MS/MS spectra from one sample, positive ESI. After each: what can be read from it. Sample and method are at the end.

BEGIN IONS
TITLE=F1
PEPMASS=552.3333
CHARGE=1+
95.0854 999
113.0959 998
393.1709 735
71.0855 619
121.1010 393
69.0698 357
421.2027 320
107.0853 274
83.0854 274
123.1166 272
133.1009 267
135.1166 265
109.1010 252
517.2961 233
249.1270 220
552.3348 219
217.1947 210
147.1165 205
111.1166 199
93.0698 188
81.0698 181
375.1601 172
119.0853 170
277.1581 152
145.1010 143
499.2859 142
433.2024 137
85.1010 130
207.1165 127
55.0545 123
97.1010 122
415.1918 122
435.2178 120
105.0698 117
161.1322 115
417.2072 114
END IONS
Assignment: Mass differences fit H2O + NH3 to 517.2961. Low-mass fragments fit 161.1322 C12H17+, 147.1165 C11H15+, 145.1010 C11H13+, 135.1166 C10H15+, 133.1009 C10H13+, 123.1166 C9H15+, 121.1010 C9H13+, 119.0853 C9H11+, 113.0959 C7H13O+, 111.1166 C8H15+, 109.1010 C8H13+, 107.0853 C8H11+, 105.0698 C8H9+, 97.1010 C7H13+, 95.0854 C7H11+, 93.0698 C7H9+, 85.1010 C6H13+, 83.0854 C6H11+, 81.0698 C6H9+, 71.0855 C5H11+, 69.0698 C5H9+, 55.0545 C4H7+. Retention time: 5.5 min.

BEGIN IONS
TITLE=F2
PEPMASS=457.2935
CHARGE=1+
235.1325 999 C14H19O3+
223.0958 215 C12H15O4+
95.0854 137 C7H11+
81.0698 105 C6H9+
181.0857 102 C10H13O3+
236.1357 90
71.0855 90 C5H11+
159.1165 86 C12H15+
168.1017 85
439.2875 81
457.2951 70 precursor
139.0388 70 C7H7O3+
123.0802 69 C8H11O+
175.1115 66 C12H15O+
123.1166 65 C9H15+
107.0854 62 C8H11+
203.1063 59 C13H15O2+
99.0803 58 C6H11O+
109.1011 57 C8H13+
157.1008 56 C12H13+
119.0854 56 C9H11+
121.1010 53 C9H13+
111.0802 52 C7H11O+
189.1272 52 C13H17O+
71.0491 51 C4H7O+
421.2723 51 C28H37O3+ (2 H2O lost)
189.0909 50 C12H13O2+
133.1010 48 C10H13+
69.0699 47 C5H9+
83.0854 46 C6H11+
93.0697 45 C7H9+
147.1167 45 C11H15+
185.0961 42 C13H13O+
247.1311 42
173.0956 39
147.0801 39
END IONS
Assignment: Ion formula probably C28H41O5+. (p = 0.59). Retention time: 5.5 min.

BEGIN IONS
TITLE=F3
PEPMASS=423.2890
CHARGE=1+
137.1323 999 C10H17+
423.2871 644 precursor
173.0958 419 C12H13O+
382.1543 405
81.0698 384 C6H9+
95.0854 331 C7H11+
107.0854 298 C8H11+
181.1584 274 C12H21O+
121.1010 271 C9H13+
243.1376 238 C16H19O2+
405.2794 213 C28H37O2+ (H2O lost)
123.1166 198 C9H15+
83.0854 186 C6H11+
109.1010 185 C8H13+
93.0698 180 C7H9+
163.1479 166 C12H19+
69.0699 161 C5H9+
135.1166 159 C10H15+
71.0855 155 C5H11+
265.1588 149 C19H21O+
179.1426 126 C12H19O+
213.1273 118 C15H17O+
267.1740 118 C19H23O+
71.0491 115 C4H7O+
111.0803 104 C7H11O+
121.0646 104 C8H9O+
187.1113 104 C13H15O+
241.1221 101 C16H17O2+
57.0701 98 C4H9+
335.1993 96 C23H27O2+ (C5H12O lost)
99.0803 95 C6H11O+
283.1686 93 C19H23O2+
225.1275 92 C16H17O+
97.0646 83 C6H9O+
227.1426 81 C16H19O+
133.1011 74 C10H13+
END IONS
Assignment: Ion formula probably C28H39O3+. (p = 0.81). Retention time: 5.4 min.

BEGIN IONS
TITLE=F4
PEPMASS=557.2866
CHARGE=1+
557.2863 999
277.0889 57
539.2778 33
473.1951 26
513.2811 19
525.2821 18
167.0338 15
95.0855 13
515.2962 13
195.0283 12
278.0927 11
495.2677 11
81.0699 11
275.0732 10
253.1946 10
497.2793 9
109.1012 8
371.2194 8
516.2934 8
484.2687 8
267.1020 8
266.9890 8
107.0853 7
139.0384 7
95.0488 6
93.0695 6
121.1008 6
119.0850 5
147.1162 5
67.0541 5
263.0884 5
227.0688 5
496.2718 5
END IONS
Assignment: Low-mass fragments fit 147.1162 C11H15+, 139.0384 C7H7O3+, 121.1008 C9H13+, 119.0850 C9H11+, 109.1012 C8H13+, 107.0853 C8H11+, 95.0855 C7H11+, 95.0488 C6H7O+, 93.0695 C7H9+, 81.0699 C6H9+, 67.0541 C5H7+. Retention time: 5.5 min.

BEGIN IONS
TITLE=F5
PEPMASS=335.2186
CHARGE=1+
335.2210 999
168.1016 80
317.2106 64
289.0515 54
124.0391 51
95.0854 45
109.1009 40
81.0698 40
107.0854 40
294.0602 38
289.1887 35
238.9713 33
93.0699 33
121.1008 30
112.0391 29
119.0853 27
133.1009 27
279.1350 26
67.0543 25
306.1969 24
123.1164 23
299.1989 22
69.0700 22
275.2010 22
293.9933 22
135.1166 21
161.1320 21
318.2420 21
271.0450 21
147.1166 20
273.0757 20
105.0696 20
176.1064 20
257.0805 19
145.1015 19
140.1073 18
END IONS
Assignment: Mass differences fit 2 H2O to 299.1989. Low-mass fragments fit 140.1073 C8H14NO+, 135.1166 C10H15+, 133.1009 C10H13+, 124.0391 C6H6NO2+, 123.1164 C9H15+, 121.1008 C9H13+, 119.0853 C9H11+, 112.0391 C5H6NO2+, 109.1009 C8H13+, 107.0854 C8H11+, 105.0696 C8H9+, 95.0854 C7H11+, 93.0699 C7H9+, 81.0698 C6H9+, 69.0700 C5H9+, 67.0543 C5H7+. Retention time: 5.4 min.

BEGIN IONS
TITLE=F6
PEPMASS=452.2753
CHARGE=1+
452.2773 999 precursor
236.0890 150 C10H15NNaO4+
434.2659 119 C26H37NNaO3+ (H2O lost)
391.2456 48
257.1870 46 C16H26NaO+
95.0854 43 C7H11+
81.0699 41 C6H9+
111.0801 40 C7H11O+
109.1009 36 C8H13+
435.2613 31
107.0853 29 C8H11+
121.1010 27 C9H13+
69.0699 26 C5H9+
93.0700 24 C7H9+
83.0855 23 C6H11+
123.1165 22 C9H15+
67.0543 22 C5H7+
123.0805 20 C8H11O+
133.1009 20 C10H13+
109.0648 19 C7H9O+
159.1166 19 C12H15+
392.2485 19
119.0853 19 C9H11+
99.0802 19 C6H11O+
147.1166 18 C11H15+
194.0636 18
161.1324 17 C12H17+
380.2201 17
97.0648 17 C6H9O+
279.1379 17
171.1376 16 C10H19O2+
145.1010 15 C11H13+
105.0701 14 C8H9+
55.0545 14 C4H7+
151.0735 14 C7H12NaO2+
86.0962 14 C5H12N+
END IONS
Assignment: Likely Antibiotic PF 1052, CCC(C)C1C(=O)C(=C(O)C2C3C(C)CC(C)CC3C=CC2C2(C)OC2C)C(=O)N1C or a close isomer (C26H39NO4, [M+Na]+). (p = 0.77). Retention time: 5.4 min.
Possible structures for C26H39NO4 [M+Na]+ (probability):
  Antibiotic PF 1052, CCC(C)C1C(=O)C(=C(O)C2C3C(C)CC(C)CC3C=CC2C2(C)OC2C)C(=O)N1C (0.40)
  C=C(C(C)O)C1C=CC2CC(C)CC(C)C2C1C(O)=C1C(=O)C(C(C)CC)N(C)C1=O (0.04)
  Myceliothermophin F, CC=C(C)C1C(C)=CC2(C)CC(C)(O)CCC2C1C(=O)C1=CC(O)(CC(C)C)NC1=O (0.03)
  not listed (0.53)

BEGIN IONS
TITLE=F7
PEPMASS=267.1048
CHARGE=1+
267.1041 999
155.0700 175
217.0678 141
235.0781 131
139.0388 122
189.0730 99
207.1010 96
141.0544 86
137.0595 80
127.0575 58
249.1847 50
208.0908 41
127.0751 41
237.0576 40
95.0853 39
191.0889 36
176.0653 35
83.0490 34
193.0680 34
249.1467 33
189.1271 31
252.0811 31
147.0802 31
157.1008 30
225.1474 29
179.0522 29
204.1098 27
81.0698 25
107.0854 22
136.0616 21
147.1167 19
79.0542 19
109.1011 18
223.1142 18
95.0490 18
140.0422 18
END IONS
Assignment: Mass differences fit CH4O to 235.0781, CO2 to 223.1142. Low-mass fragments fit 157.1008 C12H13+, 155.0700 C8H11O3+, 147.1167 C11H15+, 141.0544 C7H9O3+, 139.0388 C7H7O3+, 137.0595 C8H9O2+, 127.0751 C7H11O2+, 109.1011 C8H13+, 107.0854 C8H11+, 95.0853 C7H11+, 95.0490 C6H7O+, 83.0490 C5H7O+, 81.0698 C6H9+, 79.0542 C6H7+. Ranked ion formulas (unconfirmed): C14H19O3S+ 0.45. Retention time: 5.4 min.

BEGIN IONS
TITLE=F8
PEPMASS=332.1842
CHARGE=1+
332.1854 999 precursor
304.1902 128 C18H26NO3+ (CO lost)
163.1479 128 C12H19+
188.0551 112
125.0596 102 C7H9O2+
109.1011 99 C8H13+
161.1322 99 C12H17+
189.1119 93 C9H17O4+
190.1152 92
81.0698 84 C6H9+
278.2195 82
227.1428 79 C16H19O+
107.0853 75 C8H11+
95.0854 73 C7H11+
313.2154 70
125.0959 66 C8H13O+
135.1167 65 C10H15+
97.1011 65 C7H13+
182.0444 61 C8H8NO4+
209.1324 57 C16H17+
126.0993 56
83.0854 54 C6H11+
121.1010 51 C9H13+
93.0697 45 C7H9+
123.0438 45 C7H7O2+
152.0341 43 C7H6NO3+
147.1167 42 C11H15+
133.1010 42 C10H13+
170.0444 41 C7H8NO4+
95.0490 41 C6H7O+
261.1856 39
105.0698 39 C8H9+
102.0549 39 C4H8NO2+
119.0853 39 C9H11+
314.1754 38 C19H24NO3+ (H2O lost)
99.0804 37 C6H11O+
END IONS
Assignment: Ion formula C19H26NO4+; adduct and structure open. A better scan would help confirm this. (p = 0.95). Retention time: 5.5 min.

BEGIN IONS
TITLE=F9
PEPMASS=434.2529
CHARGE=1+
416.1823 999
271.2054 765 C19H27O+
120.0654 547 C4H10NO3+
416.2418 445 C24H34NO5+ (H2O lost)
434.2543 375 precursor
378.0501 346
95.0854 322 C7H11+
111.0802 320 C7H11O+
81.0697 313 C6H9+
161.1322 304 C12H17+
135.0439 285 C8H7O2+
291.0973 270
398.2308 261 C24H32NO4+ (2 H2O lost)
213.1633 238 C16H21+
102.0547 235 C4H8NO2+
93.0697 229 C7H9+
159.1167 219 C12H15+
107.0854 213 C8H11+
109.1010 212 C8H13+
121.1010 205 C9H13+
251.1792 201 C19H23+
74.0600 196 C3H8NO+
133.1010 180 C10H13+
197.1320 174 C15H17+
105.0697 169 C8H9+
253.1947 167 C19H25+
297.1848 164 C20H25O2+
157.1008 159 C12H13+
269.1895 159 C19H25O+
417.1854 156
401.1933 151
119.0854 149 C9H11+
147.1165 149 C11H15+
109.0646 147 C7H9O+
417.2455 143
170.1177 141 C9H16NO2+
END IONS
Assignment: Ion formula C24H36NO6+; adduct and structure open. (p = 0.98). Retention time: 5.4 min.

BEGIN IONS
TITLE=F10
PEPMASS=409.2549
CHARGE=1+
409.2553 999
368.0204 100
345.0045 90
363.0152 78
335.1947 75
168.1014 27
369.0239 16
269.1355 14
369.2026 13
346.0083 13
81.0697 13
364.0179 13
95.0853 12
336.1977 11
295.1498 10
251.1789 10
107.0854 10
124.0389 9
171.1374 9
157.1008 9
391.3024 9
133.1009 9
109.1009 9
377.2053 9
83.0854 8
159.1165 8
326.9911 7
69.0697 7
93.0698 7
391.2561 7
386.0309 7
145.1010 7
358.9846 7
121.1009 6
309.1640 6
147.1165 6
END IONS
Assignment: Ion formula probably C21H38NaO6+. A better scan would help confirm this. Retention time: 5.4 min.

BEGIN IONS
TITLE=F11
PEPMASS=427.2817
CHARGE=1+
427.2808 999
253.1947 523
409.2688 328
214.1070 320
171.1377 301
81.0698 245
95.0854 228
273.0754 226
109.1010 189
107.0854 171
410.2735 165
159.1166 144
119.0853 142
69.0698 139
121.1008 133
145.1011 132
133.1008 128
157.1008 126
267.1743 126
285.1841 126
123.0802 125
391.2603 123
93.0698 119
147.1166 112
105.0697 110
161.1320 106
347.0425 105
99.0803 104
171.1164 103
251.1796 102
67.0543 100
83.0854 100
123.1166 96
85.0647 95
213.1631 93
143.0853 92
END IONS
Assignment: Mass differences fit 2 H2O to 391.2603. Low-mass fragments fit 171.1377 C10H19O2+, 171.1164 C13H15+, 161.1320 C12H17+, 159.1166 C12H15+, 157.1008 C12H13+, 147.1166 C11H15+, 145.1011 C11H13+, 143.0853 C11H11+, 133.1008 C10H13+, 123.1166 C9H15+, 123.0802 C8H11O+, 121.1008 C9H13+, 119.0853 C9H11+, 109.1010 C8H13+, 107.0854 C8H11+, 105.0697 C8H9+, 99.0803 C6H11O+, 95.0854 C7H11+, 93.0698 C7H9+, 85.0647 C5H9O+, 83.0854 C6H11+, 81.0698 C6H9+, 69.0698 C5H9+, 67.0543 C5H7+. Retention time: 5.4 min.

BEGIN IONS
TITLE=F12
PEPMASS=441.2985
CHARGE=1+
398.2314 999
423.2917 791
81.0698 789 C6H9+
71.0491 776 C4H7O+
341.1716 698
95.0854 689 C7H11+
123.1166 569 C9H15+
173.0958 522 C12H13O+
71.0855 520 C5H11+
107.0853 514 C8H11+
121.1010 513 C9H13+
356.2213 462
111.0803 439 C7H11O+
424.2458 435
257.1536 429 C17H21O2+
69.0699 424 C5H9+
109.1010 402 C8H13+
405.2846 368
83.0854 363 C6H11+
93.0698 362 C7H9+
265.1582 358 C19H21O+
157.1008 356 C12H13+
99.0803 340 C6H11O+
214.1073 321
215.1428 318 C15H19O+
338.2112 309
229.1584 297 C16H21O+
283.1694 287 C19H23O2+
133.1009 285 C10H13+
213.1270 277 C15H17O+
119.0852 276 C9H11+
199.1112 275 C14H15O+
239.1431 269 C17H19O+
147.1164 268 C11H15+
105.0697 259 C8H9+
197.1321 254 C15H17+
END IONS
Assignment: Ion formula probably C28H41O4+. (p = 0.70). Retention time: 5.4 min.

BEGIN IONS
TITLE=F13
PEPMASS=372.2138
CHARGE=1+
342.2031 999 C19H29NNaO3+ (CH2O lost)
372.2144 445 precursor
138.0547 225 C7H8NO2+
332.2211 217 C20H30NO3+ (HNaO lost)
343.2064 129
147.0650 117 C6H11O4+
129.0544 99 C6H9O3+
95.0854 85 C7H11+
81.0707 72 C6H9+
325.1771 72 C19H26NaO3+ (CH5NO lost)
355.2985 70
109.1010 68 C8H13+
182.0809 65 C9H12NO3+
149.1324 60 C11H17+
101.0595 56 C5H9O2+
344.2212 53
161.1322 52 C12H17+
163.0363 50 C7H8NaO3+
159.1166 48 C12H15+
121.1009 48 C9H13+
111.0438 48 C6H7O2+
107.0853 46 C8H11+
69.0707 39
123.1165 38
290.2109 37
139.0388 37
133.1011 36
135.1166 36
119.0854 34
71.0863 34
97.1010 34
93.0698 33
231.1723 31
81.0194 30
83.0500 30
300.1967 29
END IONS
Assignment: Ion C20H31NNaO4+, likely [M+Na]+ of C20H31NO4; structure open. (p = 0.85). Retention time: 5.5 min.

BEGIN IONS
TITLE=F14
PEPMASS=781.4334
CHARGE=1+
85.0282 999 C4H5O2+
253.1946 499 C19H25+
129.0544 444 C6H9O3+
71.0491 434 C4H7O+
703.4027 217 C39H59O11+ (C2H6O3 lost)
157.1008 183 C12H13+
147.0649 143 C6H11O4+
95.0490 140 C6H7O+
271.2051 121 C19H27O+
111.0802 102 C7H11O+
147.1165 96 C11H15+
109.1010 85 C8H13+
127.0387 84 C6H7O3+
113.0595 80 C6H9O2+
67.0542 76 C5H7+
83.0490 74 C5H7O+
121.1010 73 C9H13+
111.0438 71 C6H7O2+
159.1165 69 C12H15+
254.1981 66
69.0335 65 C4H5O+
133.1010 64 C10H13+
75.0440 63 C3H7O2+
704.4061 61
57.0337 59 C3H5O+
145.1009 56 C11H13+
579.3151 56 C31H47O10+
437.3037 55 C29H41O3+
131.0853 53 C10H11+
145.0493 53 C6H9O4+
163.0598 52 C6H11O5+
81.0698 52 C6H9+
97.0283 44 C5H5O2+
171.1163 44 C13H15+
85.0646 44 C5H9O+
107.0854 43 C8H11+
END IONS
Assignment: Ion C41H65O14+, likely [M+H]+ of C41H64O14; structure open. (p = 0.78). Retention time: 5.6 min.

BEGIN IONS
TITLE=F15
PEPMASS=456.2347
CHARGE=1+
456.2349 999 precursor
142.0472 98 C4H9NNaO3+
438.2229 79 C24H33NNaO5+ (H2O lost)
311.1977 66 C19H28NaO2+
411.2490 55
394.2375 29
71.0491 24 C4H7O+
412.2511 23
315.0313 23
95.0853 22 C7H11+
86.0963 22 C5H12N+
210.0369 21 C7H9NNaO5+
81.0698 20 C6H9+
412.2046 20
369.2048 19 C23H29O4+ (CH6NNaO2 lost)
355.1870 19 C20H28NaO4+
437.2535 18
109.1011 17 C8H13+
123.1165 17 C9H15+
439.2287 17
111.0803 17 C7H11O+
69.0699 14 C5H9+
83.0854 14 C6H11+
107.0854 14 C8H11+
189.0907 13 C12H13O2+
337.1765 13 C20H26NaO3+
420.2102 13
413.1054 12
235.1318 12 C14H19O3+
439.2803 12
345.0413 11
99.0803 11 C6H11O+
121.1010 11 C9H13+
173.0960 11 C12H13O+
71.0855 11 C5H11+
357.0421 11
END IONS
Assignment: Ion C24H35NNaO6+, likely [M+Na]+ of C24H35NO6; structure open. A better scan would help confirm this. (p = 0.87). Retention time: 5.4 min.

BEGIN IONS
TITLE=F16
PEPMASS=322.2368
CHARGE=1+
277.1793 999 C17H25O3+ (C2H7N lost)
231.1740 964 C16H23O+ (C3H9NO2 lost)
145.1010 740 C11H13+
159.1165 681 C12H15+
187.1115 671
259.1689 566 C17H23O2+ (C2H9NO lost)
185.1322 306
205.1221 189 C13H17O2+
213.1635 182 C16H21+
161.1322 119 C12H17+
278.1821 118
105.0697 111 C8H9+
232.1774 93
241.1579 89 C17H21O+ (C2H11NO2 lost)
95.0854 86 C7H11+
119.0852 86 C9H11+
189.1635 83 C14H21+
171.1165 79 C13H15+
161.0959 79 C11H13O+
217.1584 76 C15H21O+
157.1008 76 C12H13+
117.0699 68 C9H9+
187.1469 68 C14H19+
173.1325 64 C13H17+
81.0698 59 C6H9+
91.0540 58 C7H7+
186.1355 57
260.1731 57
149.0597 53 C9H9O2+
133.1008 52 C10H13+
109.0644 51 C7H9O+
107.0854 48 C8H11+
71.0490 48 C4H7O+
217.1236 47
146.1042 43
160.1199 43
END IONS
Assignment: Ion formula probably C19H32NO3+. (p = 0.81). Retention time: 5.6 min.

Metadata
Species: Alternaria
Mass spectrometer: Q Exactive
Time: 3 weeks
Method: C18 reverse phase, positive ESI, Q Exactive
Extract: ethyl acetate
Material: fungal culture extract
Title: Chemical and Genetic Fungal Diversity
